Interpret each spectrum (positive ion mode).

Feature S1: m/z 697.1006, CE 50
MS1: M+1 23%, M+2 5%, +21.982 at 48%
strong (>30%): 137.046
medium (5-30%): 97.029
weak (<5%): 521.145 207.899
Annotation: Composition C20H27N8O16P2+; not identified further. This scan alone may not settle the call. Estimated probability 0.97. Retention 11.8 min.
Fragment ions: 97.029 C5H5O2+ | 137.046 C5H5N4O+
Chance of each structure for C10H13N4O8P [2M+H]+: Inosine-5'-monophosphate, O=c1nc[nH]c2c1ncn2C1OC(COP(=O)(O)O)C(O)C1O, p=0.30 | not listed, p=0.70

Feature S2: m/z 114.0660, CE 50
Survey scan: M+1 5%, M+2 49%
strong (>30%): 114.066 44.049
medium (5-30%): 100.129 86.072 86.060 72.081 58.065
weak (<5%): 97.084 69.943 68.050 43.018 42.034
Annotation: [M+H]+ of C4H7N3O, probably Creatinine, CN1CC(=O)NC1=N. Class: Carboxylic acids and derivatives. Estimated probability 0.86. Retention 11.7 min.
Fragment ions: 42.034 C2H4N+ loss of C2H4N2O | 43.018 C2H3O+ loss of C2H5N3 | 44.049 C2H6N+ loss of C2H2N2O | 58.065 C3H8N+ loss of CN2O | 86.072 C3H8N3+ loss of CO | 114.066 C4H8N3O+ (precursor)
Chance of each structure for C4H7N3O [M+H]+: Creatinine, CN1CC(=O)NC1=N, p=0.86 | not listed, p=0.14

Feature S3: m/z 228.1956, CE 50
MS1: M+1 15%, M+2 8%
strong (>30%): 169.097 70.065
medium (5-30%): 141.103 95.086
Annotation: Likely formula C13H25NO2 ([M+H]+, ion C13H26NO2+). Estimated probability 0.80. Retention 11.7 min.
Fragment ions: 70.065 C4H8N+ | 95.086 C7H11+
Chance of each structure for C13H25NO2 [M+H]+: CCCCCC(CC)N1CCCC1C(=O)O, p=0.13 | not listed, p=0.87

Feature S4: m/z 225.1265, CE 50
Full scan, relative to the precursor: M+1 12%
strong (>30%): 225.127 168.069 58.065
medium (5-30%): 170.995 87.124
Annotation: Ion formula probably C8H21N2O3S+. Estimated probability 0.52. Retention 11.8 min.
Fragment ions: 58.065 C3H8N+ | 168.069 C5H14NO3S+ loss of C3H7N | 225.127 C8H21N2O3S+ (precursor)

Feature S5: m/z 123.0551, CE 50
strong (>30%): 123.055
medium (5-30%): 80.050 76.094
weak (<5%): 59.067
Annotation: Likely formula C6H6N2O ([M+H]+, ion C6H7N2O+). Estimated probability 0.88. Retention 11.8 min.
Fragment ions: 80.050 C5H6N+ loss of HNCO | 123.055 C6H7N2O+ (precursor)
Chance of each structure for C6H6N2O [M+H]+: Nicotinamide, NC(=O)c1cccnc1, p=0.43 | Isonicotinamide, NC(=O)c1ccncc1, p=0.12 | 4H-pyrrolo[1,2-e][1,2,5]oxadiazine, C1=NOc2cccn2C1, p=0.08 | not listed, p=0.37

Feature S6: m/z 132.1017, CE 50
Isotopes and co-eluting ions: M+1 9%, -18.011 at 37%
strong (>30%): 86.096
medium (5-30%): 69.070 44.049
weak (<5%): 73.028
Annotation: Likely Leucine, CC(C)CC(N)C(=O)O or a close isomer (C6H13NO2, [M+H]+). Class: Carboxylic acids and derivatives. Estimated probability 0.82. Retention 11.8 min.
Fragment ions: 44.049 C2H6N+ loss of C4H8O2 | 69.070 C5H9+ loss of CH5NO2 | 86.096 C5H12N+ loss of CH2O2
Chance of each structure for C6H13NO2 [M+H]+: Leucine, CC(C)CC(N)C(=O)O, p=0.82 | not listed, p=0.18

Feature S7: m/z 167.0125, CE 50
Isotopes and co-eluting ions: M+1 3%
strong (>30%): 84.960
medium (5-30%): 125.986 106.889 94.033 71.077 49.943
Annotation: Reads as inorganic or metal-containing ion. Estimated probability 0.65. Retention 11.8 min.

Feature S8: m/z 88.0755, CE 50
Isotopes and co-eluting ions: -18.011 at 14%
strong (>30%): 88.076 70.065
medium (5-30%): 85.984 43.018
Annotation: Likely formula C4H9NO ([M+H]+, ion C4H10NO+). Estimated probability 0.88. Retention 11.8 min.
Fragment ions: 43.018 C2H3O+ loss of C2H7N | 70.065 C4H8N+ loss of H2O | 88.076 C4H10NO+ (precursor)
Chance of each structure for C4H9NO [M+H]+: 3-aminobut-3-en-2-ol, C=C(N)C(C)O, p=0.15 | 2-(1-Aziridinyl)ethanol, OCCN1CC1, p=0.05 | (1-methylaziridin-2-yl)methanol, CN1CC1CO, p=0.04 | not listed, p=0.76

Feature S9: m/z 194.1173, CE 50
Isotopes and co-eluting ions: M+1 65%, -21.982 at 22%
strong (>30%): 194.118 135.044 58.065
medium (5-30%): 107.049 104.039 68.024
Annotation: Losses from the precursor: C3H9N to 135.044. Fragments with one fitting formula: 107.049 C7H7O+, 58.065 C3H8N+. Retention 11.8 min.

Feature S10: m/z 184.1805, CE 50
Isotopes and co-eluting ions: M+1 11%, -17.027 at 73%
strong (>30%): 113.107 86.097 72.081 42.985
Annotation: Likely formula C10H21N3 ([M+H]+, ion C10H22N3+). Estimated probability 0.76. Retention 11.8 min.
Fragment ions: 72.081 C4H10N+ | 86.097 C5H12N+ loss of C5H10N2 | 113.107 C6H13N2+ loss of C4H9N

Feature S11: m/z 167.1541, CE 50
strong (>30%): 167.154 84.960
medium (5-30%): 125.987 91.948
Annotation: Ion formula probably C10H19N2+. Some main peaks are unassigned, so the spectrum may be mixed. The spectrum may be mixed. Retention 11.8 min.

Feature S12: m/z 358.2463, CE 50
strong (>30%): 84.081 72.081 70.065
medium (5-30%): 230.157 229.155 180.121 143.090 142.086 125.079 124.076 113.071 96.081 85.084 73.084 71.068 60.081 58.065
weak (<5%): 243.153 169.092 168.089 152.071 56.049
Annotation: Fragments with one fitting formula: 142.086 C7H12NO2+, 124.076 C7H10NO+, 113.071 C5H9N2O+, 96.081 C6H10N+, 84.081 C5H10N+, 72.081 C4H10N+, 70.065 C4H8N+, 60.081 C3H10N+, 58.065 C3H8N+. Commonly read as 84.081 (lysine or pipecolate immonium), 70.065 (proline immonium), though other structures fit. The spectrum may be mixed. Retention 11.8 min.

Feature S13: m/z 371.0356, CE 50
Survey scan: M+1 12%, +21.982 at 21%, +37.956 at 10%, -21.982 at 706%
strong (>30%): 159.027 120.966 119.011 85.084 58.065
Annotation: [M+Na]+ of C10H13N4O8P; best candidate, uncertain: Inosine-5'-monophosphate, O=c1nc[nH]c2c1ncn2C1OC(COP(=O)(O)O)C(O)C1O. Estimated probability 0.50. Retention 11.7 min.
Fragment ions: 58.065 C3H8N+ | 119.011 C5H4NaO2+ | 159.027 C5H4N4NaO+
Chance of each structure for C10H13N4O8P [M+Na]+: Inosine-5'-monophosphate, O=c1nc[nH]c2c1ncn2C1OC(COP(=O)(O)O)C(O)C1O, p=0.50 | Inosine 2'-phosphate, O=c1nc[nH]c2c1ncn2C1OC(CO)C(O)C1OP(=O)(O)O, p=0.06 | O=P(O)(O)OCC1OC(Oc2ncnc3nc[nH]c23)C(O)C1O, p=0.04 | inosine 3'-monophosphate, O=P(O)(O)OC1C(CO)OC(n2cnc3c(O)ncnc32)C1O, p=0.03 | not listed, p=0.37

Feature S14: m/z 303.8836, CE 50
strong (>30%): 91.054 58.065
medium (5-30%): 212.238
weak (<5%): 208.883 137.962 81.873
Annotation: Fragments with one fitting formula: 91.054 C7H7+, 58.065 C3H8N+. Commonly read as 91.054 (benzyl or tropylium), though other structures fit. The spectrum may be mixed. Retention 11.7 min.

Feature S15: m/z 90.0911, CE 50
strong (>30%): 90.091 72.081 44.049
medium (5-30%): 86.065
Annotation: Likely formula C4H11NO ([M+H]+, ion C4H12NO+). Estimated probability 0.86. The spectrum may be mixed. Retention 11.8 min.
Fragment ions: 44.049 C2H6N+ loss of C2H6O | 72.081 C4H10N+ loss of H2O | 90.091 C4H12NO+ (precursor)
Chance of each structure for C4H11NO [M+H]+: Dimethylethanolamine, CN(C)CCO, p=0.41 | 2-(ethylamino)ethanol, CCNCCO, p=0.06 | propan-2-yloxymethanamine, CC(C)OCN, p=0.03 | not listed, p=0.50

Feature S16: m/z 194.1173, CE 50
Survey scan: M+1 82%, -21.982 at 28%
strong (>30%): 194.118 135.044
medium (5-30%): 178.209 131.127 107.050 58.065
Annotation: Losses from the precursor: C3H9N to 135.044. Fragments with one fitting formula: 58.065 C3H8N+. Retention 11.7 min.

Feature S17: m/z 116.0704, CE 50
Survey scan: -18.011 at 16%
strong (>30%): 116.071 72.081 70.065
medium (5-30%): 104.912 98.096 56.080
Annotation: Likely formula C5H9NO2 ([M+H]+, ion C5H10NO2+). Estimated probability 0.87. Retention 11.7 min.
Fragment ions: 70.065 C4H8N+ loss of CH2O2 | 72.081 C4H10N+ loss of CO2 | 116.071 C5H10NO2+ (precursor)
Chance of each structure for C5H9NO2 [M+H]+: Proline, O=C(O)C1CCCN1, p=0.37 | not listed, p=0.63

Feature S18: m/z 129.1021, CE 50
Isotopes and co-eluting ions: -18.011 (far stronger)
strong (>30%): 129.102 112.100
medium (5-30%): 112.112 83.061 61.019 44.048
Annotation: Likely formula C6H12N2O ([M+H]+, ion C6H13N2O+). Estimated probability 0.77. Retention 11.8 min.
Fragment ions: 83.061 C4H7N2+ loss of C2H6O | 129.102 C6H13N2O+ (precursor)
Chance of each structure for C6H12N2O [M+H]+: N-(3,4,5,6-tetrahydro-2H-azepin-7-yl)hydroxylamine, ONC1=NCCCCC1, p=0.28 | CCC1=NCCCN1O, p=0.03 | not listed, p=0.69

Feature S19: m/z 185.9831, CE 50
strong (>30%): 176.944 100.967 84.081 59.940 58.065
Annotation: Reads as inorganic or metal-containing ion. This scan alone may not settle the call. Estimated probability 0.78. The spectrum may be mixed. Retention 11.8 min.

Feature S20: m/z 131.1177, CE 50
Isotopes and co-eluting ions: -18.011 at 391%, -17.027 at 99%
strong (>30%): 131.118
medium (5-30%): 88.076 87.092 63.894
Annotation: Likely formula C6H14N2O ([M+H]+, ion C6H15N2O+). Estimated probability 0.87. Retention 11.7 min.
Fragment ions: 87.092 C4H11N2+ loss of C2H4O | 88.076 C4H10NO+ loss of C2H5N | 131.118 C6H15N2O+ (precursor)

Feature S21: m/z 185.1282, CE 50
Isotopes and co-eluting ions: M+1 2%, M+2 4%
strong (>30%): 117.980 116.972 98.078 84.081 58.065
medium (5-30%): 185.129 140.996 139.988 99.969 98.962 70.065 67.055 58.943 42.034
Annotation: Reads as multiply charged ion. This ion alone may not settle the call. Estimated probability 0.90. Retention 11.8 min.

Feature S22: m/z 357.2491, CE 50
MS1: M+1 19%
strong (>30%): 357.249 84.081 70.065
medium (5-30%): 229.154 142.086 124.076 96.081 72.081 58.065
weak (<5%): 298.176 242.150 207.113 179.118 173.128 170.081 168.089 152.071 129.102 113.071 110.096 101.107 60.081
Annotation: Likely formula C17H32N4O4 ([M+H]+, ion C17H33N4O4+). The call may need more than this one scan. Estimated probability 0.70. Retention 11.7 min.
Fragment ions: 58.065 C3H8N+ | 60.081 C3H10N+ | 70.065 C4H8N+ | 72.081 C4H10N+ | 84.081 C5H10N+ | 96.081 C6H10N+ | 113.071 C5H9N2O+ | 124.076 C7H10NO+ | 142.086 C7H12NO2+ | 152.071 C8H10NO2+ | 179.118 C10H15N2O+ | 229.154 C11H21N2O3+ | 242.150 C11H20N3O3+ | 298.176 C14H24N3O4+ loss of C3H9N | 357.249 C17H33N4O4+ (precursor)

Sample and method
Source: Homo sapiens (uninfected)
Mass spectrometer: Thermo Orbitrap Exploris 240
Health: uninfected
Treatment: vehicle (DMSO)
Time: 8 h
Material: red blood cells
Run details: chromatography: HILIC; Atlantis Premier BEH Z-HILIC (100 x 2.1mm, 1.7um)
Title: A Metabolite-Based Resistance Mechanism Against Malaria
